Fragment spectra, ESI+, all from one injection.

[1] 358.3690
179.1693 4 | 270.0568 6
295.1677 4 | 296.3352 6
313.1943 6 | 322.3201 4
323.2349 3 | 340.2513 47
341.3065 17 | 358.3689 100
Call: Tentative composition C22H48NO2+. Retention time: 715 s.

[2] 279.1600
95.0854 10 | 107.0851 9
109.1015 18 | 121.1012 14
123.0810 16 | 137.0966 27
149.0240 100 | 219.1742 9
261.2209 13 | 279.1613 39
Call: Likely formula C16H22O4 ([M+H]+, ion C16H23O4+). Likely class: Benzene and substituted derivatives. Confidence 1.00. Retention time: 717 s.
Candidates for C16H22O4 [M+H]+, with the chance of each: 0.30 Dibutyl phthalate, CCCCOC(=O)c1ccccc1C(=O)OCCCC; 0.10 Diisobutyl phthalate, CC(C)COC(=O)c1ccccc1C(=O)OCC(C)C; 0.08 MEHP, CCCCC(CC)COC(=O)c1ccccc1C(=O)O; 0.06 Octyl hydrogen phthalate, CCCCCCCCOC(=O)c1ccccc1C(=O)O; 0.46 something else
Fragment ions: 95.0854 = C7H11+; 107.0851 = C8H11+; 109.1015 = C8H13+; 121.1012 = C9H13+; 123.0810 = C8H11O+; 137.0966 = C9H13O+; 149.0240 = C8H5O3+; 279.1613 = precursor

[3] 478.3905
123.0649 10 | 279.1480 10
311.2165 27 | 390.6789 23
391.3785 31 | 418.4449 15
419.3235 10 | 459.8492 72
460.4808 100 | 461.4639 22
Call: Tentative composition C29H52NO4+. A better scan would help confirm this. Much of the strong signal is not assigned to this ion. Retention time: 719 s.

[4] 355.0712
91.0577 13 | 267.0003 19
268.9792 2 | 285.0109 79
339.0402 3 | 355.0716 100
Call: Likely siloxane background ion. Confidence 0.95. Retention time: 719 s.

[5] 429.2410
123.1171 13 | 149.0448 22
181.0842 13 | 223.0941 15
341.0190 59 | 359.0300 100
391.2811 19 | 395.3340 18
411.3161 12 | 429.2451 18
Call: Small ions: 123.1171 C9H15+. Formula: undetermined. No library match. Retention time: 722 s.

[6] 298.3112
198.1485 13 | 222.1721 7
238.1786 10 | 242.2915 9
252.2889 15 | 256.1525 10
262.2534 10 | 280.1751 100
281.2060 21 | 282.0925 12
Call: Tentative composition C19H40NO+. Much of the strong signal is not assigned to this ion. Retention time: 724 s.

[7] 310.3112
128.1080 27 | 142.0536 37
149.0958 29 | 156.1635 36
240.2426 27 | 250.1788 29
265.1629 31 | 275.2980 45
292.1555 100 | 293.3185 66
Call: Tentative composition C20H40NO+. Much of the strong signal is not assigned to this ion. Retention time: 725 s.

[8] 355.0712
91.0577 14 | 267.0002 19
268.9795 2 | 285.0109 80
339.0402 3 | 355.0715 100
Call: Likely siloxane background ion. Confidence 0.95. Retention time: 728 s.

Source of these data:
Sample origin: Homo sapiens
Instrument: LTQ Orbitrap Velos
Study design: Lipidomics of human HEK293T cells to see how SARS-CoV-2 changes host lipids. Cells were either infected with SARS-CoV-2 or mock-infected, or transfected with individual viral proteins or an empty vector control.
This injection: strain: HEK293T-ACE2; time: 24 h; material: cells; treatment: SARS-CoV-2 infection (USA-WA1/2020)
Project: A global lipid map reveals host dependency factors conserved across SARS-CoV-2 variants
